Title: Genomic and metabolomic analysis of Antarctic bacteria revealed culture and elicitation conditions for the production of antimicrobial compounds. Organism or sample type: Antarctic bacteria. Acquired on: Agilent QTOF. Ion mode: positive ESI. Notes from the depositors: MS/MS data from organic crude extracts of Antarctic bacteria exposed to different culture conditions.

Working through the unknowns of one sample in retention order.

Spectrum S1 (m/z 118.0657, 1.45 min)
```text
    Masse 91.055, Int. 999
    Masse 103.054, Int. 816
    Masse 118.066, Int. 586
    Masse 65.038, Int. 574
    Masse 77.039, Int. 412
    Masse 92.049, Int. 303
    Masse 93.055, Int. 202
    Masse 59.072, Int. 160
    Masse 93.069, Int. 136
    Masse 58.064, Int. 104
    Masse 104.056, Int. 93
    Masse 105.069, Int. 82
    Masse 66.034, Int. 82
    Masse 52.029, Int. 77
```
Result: The ion is C8H8N+. A better scan would help confirm this. Estimated probability 0.91.
Annotated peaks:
118.066: precursor
92.049: C6H6N+
91.055: C7H7+
77.039: C6H5+
66.034: C4H4N+
65.038: C5H5+

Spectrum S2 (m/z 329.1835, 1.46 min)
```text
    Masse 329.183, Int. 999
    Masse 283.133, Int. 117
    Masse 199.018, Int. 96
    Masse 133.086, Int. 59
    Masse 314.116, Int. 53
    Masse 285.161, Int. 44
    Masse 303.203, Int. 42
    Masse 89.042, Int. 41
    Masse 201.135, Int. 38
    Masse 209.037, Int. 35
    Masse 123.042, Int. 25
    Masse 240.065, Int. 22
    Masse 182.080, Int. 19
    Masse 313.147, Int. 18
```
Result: Tentative composition C19H25N2O3+. This ion alone may not settle the call.

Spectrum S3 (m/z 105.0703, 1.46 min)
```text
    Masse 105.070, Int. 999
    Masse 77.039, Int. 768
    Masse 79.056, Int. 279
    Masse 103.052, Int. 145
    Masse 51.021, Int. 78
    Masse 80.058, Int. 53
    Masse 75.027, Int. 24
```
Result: The ion is C8H9+. A better scan would help confirm this. Estimated probability 0.98.
Annotated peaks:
105.070: precursor
77.039: C6H5+
51.021: C4H3+

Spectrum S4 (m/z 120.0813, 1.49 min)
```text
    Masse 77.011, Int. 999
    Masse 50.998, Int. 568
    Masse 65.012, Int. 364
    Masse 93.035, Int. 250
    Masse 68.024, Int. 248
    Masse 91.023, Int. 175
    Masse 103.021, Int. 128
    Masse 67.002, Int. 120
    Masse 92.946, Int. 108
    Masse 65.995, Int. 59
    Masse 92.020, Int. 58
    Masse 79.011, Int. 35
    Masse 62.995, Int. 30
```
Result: Tentative composition C8H10N+. A better scan would help confirm this. Some main peaks are unassigned, so the spectrum may be mixed.

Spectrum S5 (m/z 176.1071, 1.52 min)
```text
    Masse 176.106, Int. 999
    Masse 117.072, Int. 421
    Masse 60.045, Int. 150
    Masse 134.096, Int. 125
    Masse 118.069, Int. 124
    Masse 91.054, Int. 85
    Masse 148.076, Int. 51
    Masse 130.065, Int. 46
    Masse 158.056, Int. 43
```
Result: The ion is C11H14NO+.

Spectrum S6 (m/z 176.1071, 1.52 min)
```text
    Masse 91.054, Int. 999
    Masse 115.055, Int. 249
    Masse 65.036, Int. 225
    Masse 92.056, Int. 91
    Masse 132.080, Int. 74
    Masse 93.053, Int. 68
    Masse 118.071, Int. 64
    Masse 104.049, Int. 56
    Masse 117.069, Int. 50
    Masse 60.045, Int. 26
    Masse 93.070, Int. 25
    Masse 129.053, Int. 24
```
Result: Tentative composition C11H14NO+. Estimated probability 0.58.
Annotated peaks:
132.080: C9H10N+
117.069: C9H9+
115.055: C9H7+
104.049: C7H6N+
91.054: C7H7+

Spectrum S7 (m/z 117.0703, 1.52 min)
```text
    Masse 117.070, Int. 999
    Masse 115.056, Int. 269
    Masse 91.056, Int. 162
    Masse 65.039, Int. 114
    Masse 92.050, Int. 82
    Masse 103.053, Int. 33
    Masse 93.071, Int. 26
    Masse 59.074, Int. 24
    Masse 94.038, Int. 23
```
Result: The ion is C9H9+. A better scan would help confirm this.

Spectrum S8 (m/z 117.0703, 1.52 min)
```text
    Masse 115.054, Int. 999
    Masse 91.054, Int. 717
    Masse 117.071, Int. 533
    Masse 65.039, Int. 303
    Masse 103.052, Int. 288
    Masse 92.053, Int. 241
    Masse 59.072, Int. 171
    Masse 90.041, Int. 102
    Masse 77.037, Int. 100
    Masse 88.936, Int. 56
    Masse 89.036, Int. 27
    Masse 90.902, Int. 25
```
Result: The ion is C9H9+.

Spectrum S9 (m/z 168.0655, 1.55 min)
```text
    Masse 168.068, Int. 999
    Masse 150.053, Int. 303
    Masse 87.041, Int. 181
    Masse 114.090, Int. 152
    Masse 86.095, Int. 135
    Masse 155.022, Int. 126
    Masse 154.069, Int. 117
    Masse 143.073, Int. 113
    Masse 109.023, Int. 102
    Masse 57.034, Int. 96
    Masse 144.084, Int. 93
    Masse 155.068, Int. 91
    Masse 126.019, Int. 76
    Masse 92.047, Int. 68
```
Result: Neutral losses: C3H6 to 126.019. Small ions: 57.034 C3H5O+. Formula: undetermined. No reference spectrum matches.

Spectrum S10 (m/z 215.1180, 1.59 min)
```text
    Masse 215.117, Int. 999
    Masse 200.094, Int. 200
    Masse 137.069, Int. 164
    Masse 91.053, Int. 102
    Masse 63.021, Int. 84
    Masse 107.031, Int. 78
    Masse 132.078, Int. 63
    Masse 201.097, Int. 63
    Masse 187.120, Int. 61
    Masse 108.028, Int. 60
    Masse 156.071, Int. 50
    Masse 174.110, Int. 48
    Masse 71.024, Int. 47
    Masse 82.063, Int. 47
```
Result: Tentative composition C13H15N2O+.

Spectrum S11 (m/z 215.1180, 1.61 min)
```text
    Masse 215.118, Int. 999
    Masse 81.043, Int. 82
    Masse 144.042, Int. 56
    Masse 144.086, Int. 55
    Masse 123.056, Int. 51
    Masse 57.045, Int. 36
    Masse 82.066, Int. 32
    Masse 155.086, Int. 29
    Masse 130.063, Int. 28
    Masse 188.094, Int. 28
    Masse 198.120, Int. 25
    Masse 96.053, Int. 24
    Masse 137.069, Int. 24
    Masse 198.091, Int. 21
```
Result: Ion C13H15N2O+, likely [M+H]+ of C13H14N2O; structure open. Estimated probability 0.76.
Annotated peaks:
215.118: precursor
198.091: C13H12NO+
155.086: C12H11+
144.042: C9H6NO+
137.069: C7H9N2O+
130.063: C9H8N+
123.056: C6H7N2O+
82.066: C5H8N+
57.045: C2H5N2+

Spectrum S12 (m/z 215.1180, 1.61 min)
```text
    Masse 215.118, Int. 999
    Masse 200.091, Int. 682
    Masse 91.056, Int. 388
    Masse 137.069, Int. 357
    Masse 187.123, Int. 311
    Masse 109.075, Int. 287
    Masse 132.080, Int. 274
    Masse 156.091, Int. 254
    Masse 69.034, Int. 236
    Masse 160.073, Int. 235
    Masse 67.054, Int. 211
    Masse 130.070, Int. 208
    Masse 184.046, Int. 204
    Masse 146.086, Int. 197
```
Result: The ion is C13H15N2O+. A better scan would help confirm this.

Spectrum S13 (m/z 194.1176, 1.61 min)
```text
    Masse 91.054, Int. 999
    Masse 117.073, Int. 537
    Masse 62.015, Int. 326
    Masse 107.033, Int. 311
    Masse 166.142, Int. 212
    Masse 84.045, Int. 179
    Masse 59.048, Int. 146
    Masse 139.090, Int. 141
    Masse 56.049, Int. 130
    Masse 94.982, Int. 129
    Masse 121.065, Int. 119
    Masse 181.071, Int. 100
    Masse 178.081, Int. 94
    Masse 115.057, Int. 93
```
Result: Ion C11H16NO2+, likely [M+H]+ of C11H15NO2; structure open. Estimated probability 0.84.
Annotated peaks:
121.065: C8H9O+
91.054: C7H7+
84.045: C4H6NO+
59.048: C3H7O+
56.049: C3H6N+

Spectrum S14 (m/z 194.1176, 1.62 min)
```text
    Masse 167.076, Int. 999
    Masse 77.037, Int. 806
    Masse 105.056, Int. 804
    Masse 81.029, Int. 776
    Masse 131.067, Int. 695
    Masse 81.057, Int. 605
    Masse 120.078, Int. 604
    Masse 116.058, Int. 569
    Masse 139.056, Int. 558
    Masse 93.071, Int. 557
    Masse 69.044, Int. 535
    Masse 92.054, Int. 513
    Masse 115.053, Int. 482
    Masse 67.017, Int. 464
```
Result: Ion C11H16NO2+, likely [M+H]+ of C11H15NO2; structure open. Some main peaks are unassigned, so the spectrum may be mixed.

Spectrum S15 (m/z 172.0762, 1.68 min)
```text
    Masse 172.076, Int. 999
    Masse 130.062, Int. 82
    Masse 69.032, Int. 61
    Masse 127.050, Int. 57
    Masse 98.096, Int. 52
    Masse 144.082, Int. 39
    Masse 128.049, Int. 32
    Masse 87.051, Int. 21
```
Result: Tentative composition C11H10NO+. This ion alone may not settle the call.

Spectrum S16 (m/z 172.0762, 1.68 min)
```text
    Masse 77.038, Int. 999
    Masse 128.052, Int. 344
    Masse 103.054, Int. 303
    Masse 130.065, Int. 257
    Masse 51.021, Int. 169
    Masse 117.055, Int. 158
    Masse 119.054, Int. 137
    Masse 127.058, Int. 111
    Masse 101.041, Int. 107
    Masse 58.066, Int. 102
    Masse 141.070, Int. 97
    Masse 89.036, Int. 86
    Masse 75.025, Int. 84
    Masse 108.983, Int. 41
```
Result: Tentative composition C11H10NO+. This ion alone may not settle the call. Estimated probability 0.72.
Annotated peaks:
130.065: C9H8N+
103.054: C8H7+
77.038: C6H5+
51.021: C4H3+

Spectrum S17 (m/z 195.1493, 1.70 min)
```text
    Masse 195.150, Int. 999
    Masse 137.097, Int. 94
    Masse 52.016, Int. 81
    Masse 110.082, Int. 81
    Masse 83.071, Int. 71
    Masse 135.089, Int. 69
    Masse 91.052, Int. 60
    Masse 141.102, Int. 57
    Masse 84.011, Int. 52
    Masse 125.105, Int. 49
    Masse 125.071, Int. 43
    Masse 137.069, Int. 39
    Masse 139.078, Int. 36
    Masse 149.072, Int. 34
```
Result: The ion is C11H19N2O+. A better scan would help confirm this.

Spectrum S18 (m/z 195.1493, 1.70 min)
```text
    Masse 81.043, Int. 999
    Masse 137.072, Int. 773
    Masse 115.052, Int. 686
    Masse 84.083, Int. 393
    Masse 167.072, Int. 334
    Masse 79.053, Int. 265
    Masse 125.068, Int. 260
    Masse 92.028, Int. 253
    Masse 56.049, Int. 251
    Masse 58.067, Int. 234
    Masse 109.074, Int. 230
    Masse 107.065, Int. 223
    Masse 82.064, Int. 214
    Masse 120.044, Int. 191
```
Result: The ion is C11H19N2O+. A better scan would help confirm this. Some main peaks are unassigned, so the spectrum may be mixed.

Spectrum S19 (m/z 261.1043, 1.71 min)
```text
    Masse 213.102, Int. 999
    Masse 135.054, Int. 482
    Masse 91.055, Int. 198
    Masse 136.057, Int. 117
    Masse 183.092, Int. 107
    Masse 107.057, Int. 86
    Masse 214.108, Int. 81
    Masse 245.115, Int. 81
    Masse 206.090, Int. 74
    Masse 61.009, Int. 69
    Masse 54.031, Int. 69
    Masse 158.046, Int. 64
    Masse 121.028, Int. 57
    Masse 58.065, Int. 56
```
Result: Neutral losses: CH4S to 213.102. Small ions: 58.065 C3H8N+. Formula: undetermined. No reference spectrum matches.

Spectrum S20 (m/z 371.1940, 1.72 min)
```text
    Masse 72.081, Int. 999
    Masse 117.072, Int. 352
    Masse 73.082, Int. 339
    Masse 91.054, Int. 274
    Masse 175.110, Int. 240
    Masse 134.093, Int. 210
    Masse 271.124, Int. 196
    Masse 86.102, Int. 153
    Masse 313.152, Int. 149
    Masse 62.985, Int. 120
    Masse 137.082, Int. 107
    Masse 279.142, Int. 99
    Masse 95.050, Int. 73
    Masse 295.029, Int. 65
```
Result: Small ions: 91.054 C7H7+, 72.081 C4H10N+. Often a marker: 91.054 (benzyl or tropylium); isomers are possible. Formula: undetermined. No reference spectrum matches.

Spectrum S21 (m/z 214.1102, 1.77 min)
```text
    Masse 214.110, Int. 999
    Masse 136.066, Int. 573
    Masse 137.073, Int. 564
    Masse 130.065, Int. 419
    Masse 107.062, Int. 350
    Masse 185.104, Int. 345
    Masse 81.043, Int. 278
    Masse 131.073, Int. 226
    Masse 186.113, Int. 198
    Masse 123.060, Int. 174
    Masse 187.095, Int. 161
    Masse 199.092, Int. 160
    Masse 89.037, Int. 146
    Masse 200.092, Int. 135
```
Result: Formula: undetermined. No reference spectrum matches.

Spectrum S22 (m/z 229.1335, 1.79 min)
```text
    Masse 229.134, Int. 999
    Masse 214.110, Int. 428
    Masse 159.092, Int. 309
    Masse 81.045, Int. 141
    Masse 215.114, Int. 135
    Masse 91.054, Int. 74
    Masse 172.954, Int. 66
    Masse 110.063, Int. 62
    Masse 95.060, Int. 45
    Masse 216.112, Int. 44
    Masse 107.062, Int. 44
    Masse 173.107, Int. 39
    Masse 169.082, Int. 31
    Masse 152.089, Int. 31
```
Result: Tentative composition C14H17N2O+. Estimated probability 0.65.
Annotated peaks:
229.134: precursor
173.107: C11H13N2+
159.092: C10H11N2+
107.062: C6H7N2+
95.060: C5H7N2+
91.054: C7H7+
81.045: C4H5N2+

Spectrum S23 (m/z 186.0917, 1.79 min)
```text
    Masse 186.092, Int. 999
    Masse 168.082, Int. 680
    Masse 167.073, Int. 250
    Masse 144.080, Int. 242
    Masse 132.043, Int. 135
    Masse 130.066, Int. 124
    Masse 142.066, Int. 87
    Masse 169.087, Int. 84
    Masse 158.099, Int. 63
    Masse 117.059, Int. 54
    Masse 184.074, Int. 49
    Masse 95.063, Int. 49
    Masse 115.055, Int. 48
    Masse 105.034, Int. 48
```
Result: Ion C12H12NO+, likely [M+H]+ of C12H11NO; structure open. Estimated probability 0.91.
Annotated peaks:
186.092: precursor
144.080: C10H10N+
142.066: C10H8N+
132.043: C8H6NO+
130.066: C9H8N+
115.055: C9H7+
105.034: C7H5O+

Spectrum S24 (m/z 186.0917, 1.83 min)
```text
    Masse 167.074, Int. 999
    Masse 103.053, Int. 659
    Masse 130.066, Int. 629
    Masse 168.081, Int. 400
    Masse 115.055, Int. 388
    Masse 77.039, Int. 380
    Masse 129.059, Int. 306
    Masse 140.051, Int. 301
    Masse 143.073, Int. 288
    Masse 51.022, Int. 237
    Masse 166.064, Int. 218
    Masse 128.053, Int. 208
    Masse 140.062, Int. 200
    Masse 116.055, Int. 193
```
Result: Ion C12H12NO+, likely [M+H]+ of C12H11NO; structure open. Estimated probability 0.81.
Annotated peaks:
168.081: C12H10N+
115.055: C9H7+
103.053: C8H7+
77.039: C6H5+
51.022: C4H3+

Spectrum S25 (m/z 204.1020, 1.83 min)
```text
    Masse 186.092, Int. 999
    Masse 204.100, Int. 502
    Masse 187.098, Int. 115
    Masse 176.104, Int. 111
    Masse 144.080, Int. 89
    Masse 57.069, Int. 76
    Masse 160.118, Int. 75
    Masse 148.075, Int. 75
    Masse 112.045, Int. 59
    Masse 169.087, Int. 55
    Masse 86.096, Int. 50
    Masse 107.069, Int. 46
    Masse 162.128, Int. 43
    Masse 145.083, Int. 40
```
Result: Ion C12H14NO2+, likely [M+H]+ of C12H13NO2; structure open. Estimated probability 0.90.
Annotated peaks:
204.100: precursor
186.092: C12H12NO+
148.075: C9H10NO+
144.080: C10H10N+
57.069: C4H9+
Ranked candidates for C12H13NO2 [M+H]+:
0.26 Indole-3-butyric acid, O=C(O)CCCc1c[nH]c2ccccc12
0.03 5-acetyl-2-methyl-2,3-dihydro-1H-quinolin-4-one, CC(=O)c1cccc2c1C(=O)CC(C)N2
0.71 something else

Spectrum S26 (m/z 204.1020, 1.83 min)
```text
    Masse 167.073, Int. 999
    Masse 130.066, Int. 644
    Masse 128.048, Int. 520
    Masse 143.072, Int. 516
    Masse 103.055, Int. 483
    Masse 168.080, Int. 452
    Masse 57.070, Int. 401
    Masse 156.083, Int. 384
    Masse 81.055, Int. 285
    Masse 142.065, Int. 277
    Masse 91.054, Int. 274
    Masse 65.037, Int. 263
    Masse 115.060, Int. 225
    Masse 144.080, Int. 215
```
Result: Ion C12H14NO2+, likely [M+H]+ of C12H13NO2; structure open. Estimated probability 0.85.
Annotated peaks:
168.080: C12H10N+
144.080: C10H10N+
142.065: C10H8N+
130.066: C9H8N+
128.048: C9H6N+
103.055: C8H7+
91.054: C7H7+
65.037: C5H5+
57.070: C4H9+
Ranked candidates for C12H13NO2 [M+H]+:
0.30 Indole-3-butyric acid, O=C(O)CCCc1c[nH]c2ccccc12
0.70 something else

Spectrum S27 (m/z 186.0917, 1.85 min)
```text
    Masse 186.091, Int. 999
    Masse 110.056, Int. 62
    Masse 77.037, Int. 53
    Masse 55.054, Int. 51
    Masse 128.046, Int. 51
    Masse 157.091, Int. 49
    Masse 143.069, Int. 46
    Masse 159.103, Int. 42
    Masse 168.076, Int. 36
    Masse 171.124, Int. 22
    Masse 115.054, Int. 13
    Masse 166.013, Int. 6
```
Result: The ion is C12H12NO+. A better scan would help confirm this.

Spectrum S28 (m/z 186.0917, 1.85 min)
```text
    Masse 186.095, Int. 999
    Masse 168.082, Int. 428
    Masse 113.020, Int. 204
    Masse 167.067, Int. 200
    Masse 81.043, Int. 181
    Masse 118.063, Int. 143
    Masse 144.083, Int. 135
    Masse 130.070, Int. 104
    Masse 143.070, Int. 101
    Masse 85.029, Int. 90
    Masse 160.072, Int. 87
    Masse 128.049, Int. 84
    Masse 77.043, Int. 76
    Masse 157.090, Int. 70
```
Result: Neutral losses: H2O to 168.082, C2H2O to 144.083. Formula: undetermined. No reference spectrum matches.

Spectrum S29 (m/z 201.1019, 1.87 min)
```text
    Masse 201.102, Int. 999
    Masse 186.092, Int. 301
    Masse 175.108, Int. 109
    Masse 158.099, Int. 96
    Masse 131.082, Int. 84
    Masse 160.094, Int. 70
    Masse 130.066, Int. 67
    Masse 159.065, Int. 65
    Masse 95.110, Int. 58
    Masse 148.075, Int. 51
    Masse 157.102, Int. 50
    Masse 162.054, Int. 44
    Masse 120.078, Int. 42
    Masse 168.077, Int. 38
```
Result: Tentative composition C12H13N2O+. A better scan would help confirm this.
